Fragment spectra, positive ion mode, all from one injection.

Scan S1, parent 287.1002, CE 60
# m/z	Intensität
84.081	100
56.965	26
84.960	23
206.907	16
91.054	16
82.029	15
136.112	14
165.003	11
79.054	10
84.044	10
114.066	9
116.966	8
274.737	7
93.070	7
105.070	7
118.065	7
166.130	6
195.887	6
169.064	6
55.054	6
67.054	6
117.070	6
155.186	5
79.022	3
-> Small ions: 136.112 C9H14N+, 118.065 C8H8N+, 117.070 C9H9+, 105.070 C8H9+, 93.070 C7H9+, 91.054 C7H7+, 84.081 C5H10N+, 84.044 C4H6NO+, 82.029 C4H4NO+, 79.054 C6H7+, 67.054 C5H7+, 55.054 C4H7+.

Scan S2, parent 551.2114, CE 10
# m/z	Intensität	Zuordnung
287.100	100	C13H16N2NaO4+
491.079	21
510.050	4
533.099	2
509.091	2
276.281	2
74.062	2
406.755	2
459.484	2
546.515	2
364.093	2
138.857	2
345.974	2
384.171	2
496.944	2
315.263	2
511.439	2
407.839	1
-> Composition C26H32N4NaO8+; not identified further. This scan alone may not settle the call. Estimated probability 0.97.

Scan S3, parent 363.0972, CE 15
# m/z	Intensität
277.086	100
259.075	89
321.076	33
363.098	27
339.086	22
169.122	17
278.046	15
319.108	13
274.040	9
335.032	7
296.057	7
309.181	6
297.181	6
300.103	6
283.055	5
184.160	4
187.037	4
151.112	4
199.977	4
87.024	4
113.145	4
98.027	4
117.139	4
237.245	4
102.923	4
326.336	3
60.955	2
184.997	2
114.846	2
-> Neutral losses: CO2 to 319.108. Small ions: 169.122 C10H17O2+.

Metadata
Study organism: Homo sapiens
Dataset: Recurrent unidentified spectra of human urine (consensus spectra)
